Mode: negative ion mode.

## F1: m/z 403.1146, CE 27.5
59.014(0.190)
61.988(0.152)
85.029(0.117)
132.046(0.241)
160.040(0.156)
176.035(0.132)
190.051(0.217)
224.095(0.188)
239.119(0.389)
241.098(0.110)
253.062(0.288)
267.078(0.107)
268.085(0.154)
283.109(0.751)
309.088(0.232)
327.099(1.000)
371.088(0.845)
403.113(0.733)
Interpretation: Low-mass fragments fit 85.029 C4H5O2-, 59.014 C2H3O2-.

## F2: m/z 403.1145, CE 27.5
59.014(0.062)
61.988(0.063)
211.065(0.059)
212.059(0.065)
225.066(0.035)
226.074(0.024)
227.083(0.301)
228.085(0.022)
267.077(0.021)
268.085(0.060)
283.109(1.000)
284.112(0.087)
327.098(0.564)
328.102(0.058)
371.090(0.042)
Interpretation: Precursor loses C6H8O6 to 227.083. Low-mass fragments fit 59.014 C2H3O2-.

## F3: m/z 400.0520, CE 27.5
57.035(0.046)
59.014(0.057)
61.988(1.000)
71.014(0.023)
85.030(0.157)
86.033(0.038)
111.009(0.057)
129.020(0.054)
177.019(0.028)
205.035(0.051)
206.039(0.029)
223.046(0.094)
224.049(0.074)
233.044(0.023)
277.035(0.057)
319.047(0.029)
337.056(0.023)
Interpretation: Ion formula probably C15H14NO12-.
Peaks: m/z 57.035 C3H5O-; m/z 59.014 C2H3O2-; m/z 85.030 C4H5O2-; m/z 111.009 C5H3O3-; m/z 129.020 C5H5O4-; m/z 205.035 C7H9O7- loss of C8H5NO5

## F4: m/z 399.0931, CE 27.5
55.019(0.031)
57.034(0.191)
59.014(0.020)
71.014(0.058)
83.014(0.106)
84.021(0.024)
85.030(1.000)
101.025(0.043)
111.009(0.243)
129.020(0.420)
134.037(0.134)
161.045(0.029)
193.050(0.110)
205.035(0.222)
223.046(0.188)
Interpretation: [M-H]- of C17H20O11; a weak lead is COc1cc(C=CC(=O)OC(C(=O)O)C(O)C(OC)C(O)C(=O)O)ccc1O or something close to it.
Chance of each structure for C17H20O11 [M-H]-: COc1cc(C=CC(=O)OC(C(=O)O)C(O)C(OC)C(O)C(=O)O)ccc1O (23%); something else (77%)
Peaks: m/z 57.034 C3H5O-; m/z 71.014 C3H3O2-; m/z 83.014 C4H3O2-; m/z 85.030 C4H5O2-; m/z 101.025 C4H5O3-; m/z 111.009 C5H3O3-; m/z 129.020 C5H5O4-; m/z 134.037 C8H6O2-•; m/z 193.050 C10H9O4-; m/z 205.035 C7H9O7- loss of C10H10O4; m/z 223.046 C7H11O8- loss of C10H8O3

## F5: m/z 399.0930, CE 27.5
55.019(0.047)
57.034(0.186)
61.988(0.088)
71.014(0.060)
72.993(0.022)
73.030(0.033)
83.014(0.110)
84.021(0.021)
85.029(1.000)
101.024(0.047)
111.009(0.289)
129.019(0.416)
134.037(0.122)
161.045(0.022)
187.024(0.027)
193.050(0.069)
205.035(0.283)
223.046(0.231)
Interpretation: [M-H]- of C17H20O11; a weak lead is COc1cc(C=CC(=O)OC(C(=O)O)C(O)C(OC)C(O)C(=O)O)ccc1O or something close to it.
Chance of each structure for C17H20O11 [M-H]-: COc1cc(C=CC(=O)OC(C(=O)O)C(O)C(OC)C(O)C(=O)O)ccc1O (23%); something else (77%)
Peaks: m/z 55.019 C3H3O-; m/z 57.034 C3H5O-; m/z 71.014 C3H3O2-; m/z 83.014 C4H3O2-; m/z 85.029 C4H5O2-; m/z 101.024 C4H5O3-; m/z 111.009 C5H3O3-; m/z 129.019 C5H5O4-; m/z 134.037 C8H6O2-•; m/z 193.050 C10H9O4-; m/z 205.035 C7H9O7- loss of C10H10O4; m/z 223.046 C7H11O8- loss of C10H8O3

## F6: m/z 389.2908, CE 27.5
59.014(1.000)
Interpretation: Ion formula probably C21H41O6-.
Peaks: m/z 59.014 C2H3O2-

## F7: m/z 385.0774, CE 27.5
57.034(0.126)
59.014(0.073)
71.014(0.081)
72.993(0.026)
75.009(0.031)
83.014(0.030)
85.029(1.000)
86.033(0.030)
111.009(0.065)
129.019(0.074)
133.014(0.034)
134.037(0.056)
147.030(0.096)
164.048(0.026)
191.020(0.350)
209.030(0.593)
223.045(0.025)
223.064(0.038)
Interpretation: Likely O-Feruloylgalactaric acid, COc1cc(C=CC(=O)OC(C(=O)O)C(O)C(O)C(O)C(=O)O)ccc1O (C16H18O11, [M-H]-). Likely class: Organooxygen compounds.
Chance of each structure for C16H18O11 [M-H]-: O-Feruloylgalactaric acid, COc1cc(C=CC(=O)OC(C(=O)O)C(O)C(O)C(O)C(=O)O)ccc1O (82%); something else (18%)
Peaks: m/z 57.034 C3H5O-; m/z 59.014 C2H3O2- acetate or sugar cross-ring ion; m/z 71.014 C3H3O2-; m/z 85.029 C4H5O2-; m/z 111.009 C5H3O3-; m/z 129.019 C5H5O4-; m/z 147.030 C5H7O5-; m/z 191.020 C6H7O7- from *C(C(=O)O)C(O)C(O)C(O)C(=O)O; m/z 209.030 C6H9O8- from *OC(C(=O)O)C(O)C(O)C(O)C(=O)O

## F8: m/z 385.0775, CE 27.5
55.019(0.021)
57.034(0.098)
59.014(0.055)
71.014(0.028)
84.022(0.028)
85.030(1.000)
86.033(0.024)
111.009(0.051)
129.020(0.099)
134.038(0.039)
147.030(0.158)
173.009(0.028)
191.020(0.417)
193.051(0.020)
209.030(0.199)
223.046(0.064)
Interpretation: Likely O-Feruloylgalactaric acid, COc1cc(C=CC(=O)OC(C(=O)O)C(O)C(O)C(O)C(=O)O)ccc1O (C16H18O11, [M-H]-). Likely class: Organooxygen compounds.
Chance of each structure for C16H18O11 [M-H]-: O-Feruloylgalactaric acid, COc1cc(C=CC(=O)OC(C(=O)O)C(O)C(O)C(O)C(=O)O)ccc1O (82%); something else (18%)
Peaks: m/z 57.034 C3H5O-; m/z 59.014 C2H3O2- acetate or sugar cross-ring ion; m/z 85.030 C4H5O2-; m/z 111.009 C5H3O3-; m/z 129.020 C5H5O4-; m/z 147.030 C5H7O5-; m/z 191.020 C6H7O7- from *C(C(=O)O)C(O)C(O)C(O)C(=O)O; m/z 209.030 C6H9O8- from *OC(C(=O)O)C(O)C(O)C(O)C(=O)O; m/z 223.046 C7H11O8- loss of C9H6O3

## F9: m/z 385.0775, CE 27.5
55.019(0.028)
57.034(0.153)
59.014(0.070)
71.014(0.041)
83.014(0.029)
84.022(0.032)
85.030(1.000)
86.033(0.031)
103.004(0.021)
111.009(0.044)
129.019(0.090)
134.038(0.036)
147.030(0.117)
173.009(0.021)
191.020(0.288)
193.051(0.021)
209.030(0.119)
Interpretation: Likely O-Feruloylgalactaric acid, COc1cc(C=CC(=O)OC(C(=O)O)C(O)C(O)C(O)C(=O)O)ccc1O (C16H18O11, [M-H]-). Likely class: Organooxygen compounds.
Chance of each structure for C16H18O11 [M-H]-: O-Feruloylgalactaric acid, COc1cc(C=CC(=O)OC(C(=O)O)C(O)C(O)C(O)C(=O)O)ccc1O (82%); something else (18%)
Peaks: m/z 57.034 C3H5O-; m/z 59.014 C2H3O2- acetate or sugar cross-ring ion; m/z 71.014 C3H3O2-; m/z 85.030 C4H5O2-; m/z 111.009 C5H3O3-; m/z 129.019 C5H5O4-; m/z 147.030 C5H7O5-; m/z 191.020 C6H7O7- from *C(C(=O)O)C(O)C(O)C(O)C(=O)O; m/z 209.030 C6H9O8- from *OC(C(=O)O)C(O)C(O)C(O)C(=O)O

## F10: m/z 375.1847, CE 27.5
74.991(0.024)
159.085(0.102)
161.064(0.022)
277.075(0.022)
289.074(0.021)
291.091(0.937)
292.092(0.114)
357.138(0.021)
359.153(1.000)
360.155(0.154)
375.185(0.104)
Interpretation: Formula candidates: C21H28ClN2O2- (score 0.64, explains 58%); C20H28N2O3P- (score 0.33, explains 58%). If right, neutral C21H29ClN2O2, [M-H]-. Under C21H28ClN2O2-: peaks explained: 359.153 C20H24ClN2O2-, 291.091 C15H16ClN2O2-.

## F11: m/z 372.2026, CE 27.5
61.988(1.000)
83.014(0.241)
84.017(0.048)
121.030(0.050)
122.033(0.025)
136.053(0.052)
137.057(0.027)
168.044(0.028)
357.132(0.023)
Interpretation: Formula candidates: C18H30NO7- (score 0.84, explains 66%). Under C18H30NO7-: peaks explained: 121.030 C7H5O2-, 83.014 C4H3O2-.

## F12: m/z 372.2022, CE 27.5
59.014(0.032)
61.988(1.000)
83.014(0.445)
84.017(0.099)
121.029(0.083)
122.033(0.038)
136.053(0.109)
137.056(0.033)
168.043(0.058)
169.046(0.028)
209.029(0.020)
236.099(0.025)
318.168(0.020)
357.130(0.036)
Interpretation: Formula candidates: C18H30NO7- (score 0.59, explains 57%). Under C18H30NO7-: peaks explained: 121.029 C7H5O2-, 83.014 C4H3O2-.

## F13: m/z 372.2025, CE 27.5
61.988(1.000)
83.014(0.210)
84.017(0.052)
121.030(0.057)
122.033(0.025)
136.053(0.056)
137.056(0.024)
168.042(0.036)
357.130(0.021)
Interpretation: Formula candidates: C18H30NO7- (score 0.77, explains 59%). Under C18H30NO7-: main product ions: 121.030 C7H5O2-, 83.014 C4H3O2-.

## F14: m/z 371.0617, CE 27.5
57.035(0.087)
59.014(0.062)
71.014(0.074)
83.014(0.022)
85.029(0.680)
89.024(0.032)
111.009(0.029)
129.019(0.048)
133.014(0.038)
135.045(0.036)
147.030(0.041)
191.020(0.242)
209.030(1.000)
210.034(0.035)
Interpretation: Tentatively 2-O-caffeoylglucaric acid, O=C(C=Cc1ccc(O)c(O)c1)OC(C(=O)O)C(O)C(O)C(O)C(=O)O (C15H16O11, [M-H]-). Likely class: Organooxygen compounds.
Chance of each structure for C15H16O11 [M-H]-: 2-O-caffeoylglucaric acid, O=C(C=Cc1ccc(O)c(O)c1)OC(C(=O)O)C(O)C(O)C(O)C(=O)O (66%); O=C(C=Cc1ccc(O)c(O)c1)OC(=O)C(O)C(O)C(O)C(O)C(=O)O (7%); something else (27%)
Peaks: m/z 57.035 C3H5O-; m/z 59.014 C2H3O2-; m/z 71.014 C3H3O2-; m/z 85.029 C4H5O2-; m/z 129.019 C5H5O4-; m/z 147.030 C5H7O5-; m/z 191.020 C6H7O7- loss of C9H8O4; m/z 209.030 C6H9O8- loss of C9H6O3

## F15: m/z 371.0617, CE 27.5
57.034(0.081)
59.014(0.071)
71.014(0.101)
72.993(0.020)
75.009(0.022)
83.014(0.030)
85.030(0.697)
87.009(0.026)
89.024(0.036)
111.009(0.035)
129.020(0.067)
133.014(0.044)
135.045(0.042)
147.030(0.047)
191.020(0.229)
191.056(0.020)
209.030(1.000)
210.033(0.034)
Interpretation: Tentatively 2-O-caffeoylglucaric acid, O=C(C=Cc1ccc(O)c(O)c1)OC(C(=O)O)C(O)C(O)C(O)C(=O)O (C15H16O11, [M-H]-). Likely class: Organooxygen compounds.
Chance of each structure for C15H16O11 [M-H]-: 2-O-caffeoylglucaric acid, O=C(C=Cc1ccc(O)c(O)c1)OC(C(=O)O)C(O)C(O)C(O)C(=O)O (66%); O=C(C=Cc1ccc(O)c(O)c1)OC(=O)C(O)C(O)C(O)C(O)C(=O)O (7%); something else (27%)
Peaks: m/z 57.034 C3H5O-; m/z 59.014 C2H3O2-; m/z 71.014 C3H3O2-; m/z 85.030 C4H5O2-; m/z 129.020 C5H5O4-; m/z 133.014 C4H5O5-; m/z 135.045 C8H7O2-; m/z 147.030 C5H7O5-; m/z 191.020 C6H7O7- loss of C9H8O4; m/z 209.030 C6H9O8- loss of C9H6O3

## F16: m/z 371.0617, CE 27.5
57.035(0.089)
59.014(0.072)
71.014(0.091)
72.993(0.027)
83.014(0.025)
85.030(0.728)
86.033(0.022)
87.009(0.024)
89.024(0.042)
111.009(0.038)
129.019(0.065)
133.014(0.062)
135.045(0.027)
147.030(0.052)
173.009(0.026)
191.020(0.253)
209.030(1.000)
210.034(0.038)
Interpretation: Tentatively 2-O-caffeoylglucaric acid, O=C(C=Cc1ccc(O)c(O)c1)OC(C(=O)O)C(O)C(O)C(O)C(=O)O (C15H16O11, [M-H]-). Likely class: Organooxygen compounds.
Chance of each structure for C15H16O11 [M-H]-: 2-O-caffeoylglucaric acid, O=C(C=Cc1ccc(O)c(O)c1)OC(C(=O)O)C(O)C(O)C(O)C(=O)O (66%); O=C(C=Cc1ccc(O)c(O)c1)OC(=O)C(O)C(O)C(O)C(O)C(=O)O (7%); something else (27%)
Peaks: m/z 57.035 C3H5O-; m/z 59.014 C2H3O2-; m/z 71.014 C3H3O2-; m/z 85.030 C4H5O2-; m/z 89.024 C3H5O3-; m/z 129.019 C5H5O4-; m/z 133.014 C4H5O5-; m/z 147.030 C5H7O5-; m/z 191.020 C6H7O7- loss of C9H8O4; m/z 209.030 C6H9O8- loss of C9H6O3

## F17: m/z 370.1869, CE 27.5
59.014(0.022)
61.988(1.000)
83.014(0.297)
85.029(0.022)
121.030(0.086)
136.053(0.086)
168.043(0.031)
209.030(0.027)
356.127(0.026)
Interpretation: Formula candidates: C18H28NO7- (score 0.90, explains 84%). Under C18H28NO7-: assigned ions: 121.030 C7H5O2-, 83.014 C4H3O2-.

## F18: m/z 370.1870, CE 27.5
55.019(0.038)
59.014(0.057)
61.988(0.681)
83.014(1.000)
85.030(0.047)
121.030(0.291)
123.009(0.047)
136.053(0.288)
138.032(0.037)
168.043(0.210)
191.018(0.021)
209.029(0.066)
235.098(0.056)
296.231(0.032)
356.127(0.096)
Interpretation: Formula candidates: C18H28NO7- (score 0.87, explains 78%). Under C18H28NO7-: main product ions: 235.098 C13H15O4-, 121.030 C7H5O2-, 85.030 C4H5O2-, 83.014 C4H3O2-, 59.014 C2H3O2-.

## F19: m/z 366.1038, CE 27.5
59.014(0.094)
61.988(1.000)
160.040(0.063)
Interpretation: Formula candidates: C13H20NO11- (score 0.87, explains 94%). Under C13H20NO11-: fragments: 160.040 C9H6NO2-, 59.014 C2H3O2-.

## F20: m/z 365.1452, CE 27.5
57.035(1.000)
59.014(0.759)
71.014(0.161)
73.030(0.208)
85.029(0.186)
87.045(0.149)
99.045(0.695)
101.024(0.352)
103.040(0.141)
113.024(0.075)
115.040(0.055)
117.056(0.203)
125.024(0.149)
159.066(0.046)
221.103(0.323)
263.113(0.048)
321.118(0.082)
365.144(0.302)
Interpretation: [M-H]- of C15H26O10; a weak lead is CC(C)OC1OC(COC(=O)CC(C)(O)CC(=O)O)C(O)C(O)C1O or something close to it. Likely class: Saccharolipids.
Chance of each structure for C15H26O10 [M-H]-: CC(C)OC1OC(COC(=O)CC(C)(O)CC(=O)O)C(O)C(O)C1O (26%); CC(C)OC1OC(CO)C(OC(=O)CC(C)(O)CC(=O)O)C(O)C1O (8%); something else (66%)
Peaks: m/z 57.035 C3H5O-; m/z 59.014 C2H3O2-; m/z 71.014 C3H3O2-; m/z 73.030 C3H5O2-; m/z 85.029 C4H5O2-; m/z 87.045 C4H7O2-; m/z 99.045 C5H7O2-; m/z 101.024 C4H5O3-; m/z 103.040 C4H7O3-; m/z 113.024 C5H5O3-; m/z 115.040 C5H7O3-; m/z 117.056 C5H9O3-; m/z 125.024 C6H5O3-; m/z 159.066 C7H11O4-; m/z 221.103 C9H17O6- loss of C6H8O4; m/z 365.144 C15H25O10- (precursor)

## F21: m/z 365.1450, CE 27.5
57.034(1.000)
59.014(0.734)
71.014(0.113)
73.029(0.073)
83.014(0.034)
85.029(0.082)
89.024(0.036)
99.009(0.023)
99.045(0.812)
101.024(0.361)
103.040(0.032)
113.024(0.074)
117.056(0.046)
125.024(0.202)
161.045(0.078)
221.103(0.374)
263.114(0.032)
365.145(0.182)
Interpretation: [M-H]- of C15H26O10; a weak lead is CC(C)OC1OC(COC(=O)CC(C)(O)CC(=O)O)C(O)C(O)C1O or something close to it. Likely class: Saccharolipids.
Chance of each structure for C15H26O10 [M-H]-: CC(C)OC1OC(COC(=O)CC(C)(O)CC(=O)O)C(O)C(O)C1O (26%); CC(C)OC1OC(CO)C(OC(=O)CC(C)(O)CC(=O)O)C(O)C1O (8%); something else (66%)
Peaks: m/z 57.034 C3H5O-; m/z 59.014 C2H3O2-; m/z 71.014 C3H3O2-; m/z 73.029 C3H5O2-; m/z 85.029 C4H5O2-; m/z 99.045 C5H7O2-; m/z 101.024 C4H5O3-; m/z 113.024 C5H5O3-; m/z 117.056 C5H9O3-; m/z 125.024 C6H5O3-; m/z 161.045 C6H9O5-; m/z 221.103 C9H17O6- loss of C6H8O4; m/z 365.145 C15H25O10- (precursor)

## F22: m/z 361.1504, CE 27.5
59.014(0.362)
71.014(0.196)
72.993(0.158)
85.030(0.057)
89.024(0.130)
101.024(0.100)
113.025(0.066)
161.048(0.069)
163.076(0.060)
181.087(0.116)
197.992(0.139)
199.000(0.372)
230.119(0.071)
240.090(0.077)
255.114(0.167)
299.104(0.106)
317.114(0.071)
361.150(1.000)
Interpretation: Ion C16H25O9-, likely [M-H]- of C16H26O9; structure open.

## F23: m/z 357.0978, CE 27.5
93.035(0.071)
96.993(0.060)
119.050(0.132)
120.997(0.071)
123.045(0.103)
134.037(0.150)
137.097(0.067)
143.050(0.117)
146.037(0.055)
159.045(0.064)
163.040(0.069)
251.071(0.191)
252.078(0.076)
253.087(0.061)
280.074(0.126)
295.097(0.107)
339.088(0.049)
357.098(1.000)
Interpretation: [M-H]- of C19H18O7; a weak lead is COc1cc(C2C(C(=O)O)C(c3ccc(O)cc3)C2C(=O)O)ccc1O or something close to it.
Chance of each structure for C19H18O7 [M-H]-: COc1cc(C2C(C(=O)O)C(c3ccc(O)cc3)C2C(=O)O)ccc1O (28%); COc1cc(C2C(C(=O)O)C(C(=O)O)C2c2ccc(O)cc2)ccc1O (19%); something else (53%)
Peaks: m/z 93.035 C6H5O-; m/z 96.993 C4HO3-; m/z 119.050 C8H7O-; m/z 123.045 C7H7O2-; m/z 134.037 C8H6O2-•; m/z 143.050 C10H7O-; m/z 146.037 C9H6O2-•; m/z 159.045 C10H7O2- loss of C9H10O5; m/z 163.040 C9H7O3- loss of C10H10O4; m/z 251.071 C16H11O3- loss of C3H6O4; m/z 253.087 C16H13O3- loss of C3H4O4; m/z 295.097 C18H15O4- loss of CH2O3; m/z 339.088 C19H15O6- loss of H2O; m/z 357.098 C19H17O7- (precursor)

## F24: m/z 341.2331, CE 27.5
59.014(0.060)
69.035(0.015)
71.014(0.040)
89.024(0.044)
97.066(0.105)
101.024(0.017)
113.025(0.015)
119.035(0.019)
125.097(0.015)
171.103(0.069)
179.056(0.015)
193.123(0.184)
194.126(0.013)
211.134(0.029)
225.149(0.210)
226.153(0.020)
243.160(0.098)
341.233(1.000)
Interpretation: Tentatively the lipid FA 18:2;O3 methyl ester (C19H34O5, [M-H]-).
Peaks: m/z 59.014 C2H3O2-; m/z 69.035 C4H5O-; m/z 71.014 C3H3O2-; m/z 89.024 C3H5O3-; m/z 97.066 C6H9O-; m/z 101.024 C4H5O3-; m/z 113.025 C5H5O3-; m/z 119.035 C4H7O4-; m/z 125.097 C8H13O-; m/z 171.103 C9H15O3- loss of C10H18O2; m/z 193.123 C12H17O2- loss of C7H16O3; m/z 211.134 C12H19O3- loss of C7H14O2; m/z 225.149 C13H21O3- loss of C6H12O2; m/z 243.160 C13H23O4- loss of C6H10O; m/z 341.233 C19H33O5- (precursor)

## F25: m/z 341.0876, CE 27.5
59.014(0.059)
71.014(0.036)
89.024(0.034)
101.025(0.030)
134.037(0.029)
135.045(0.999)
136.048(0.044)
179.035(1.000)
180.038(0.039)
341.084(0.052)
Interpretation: [M-H]- of C15H18O9; probably Caffeic acid 3-glucoside, O=C(O)C=Cc1ccc(O)c(OC2OC(CO)C(O)C(O)C2O)c1 or a near isomer. Likely class: Organooxygen compounds.
Chance of each structure for C15H18O9 [M-H]-: Glucocaffeic acid, O=C(O)C=Cc1ccc(OC2OC(CO)C(O)C(O)C2O)c(O)c1 (10%); Caffeic acid hexoside, O=C(C=Cc1ccc(O)c(O)c1)OC1OC(CO)C(O)C(O)C1O (10%); Caffeic acid 3-glucoside, O=C(O)C=Cc1ccc(O)c(OC2OC(CO)C(O)C(O)C2O)c1 (6%); something else (74%)
Peaks: m/z 59.014 C2H3O2-; m/z 135.045 C8H7O2-; m/z 179.035 C9H7O4- loss of C6H10O5

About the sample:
Organism listed for the study: Melia azedarach
Instrument: Q Exactive
Dataset: Reference metabolome of Melia azedarach, several tissues, redundant spectra removed
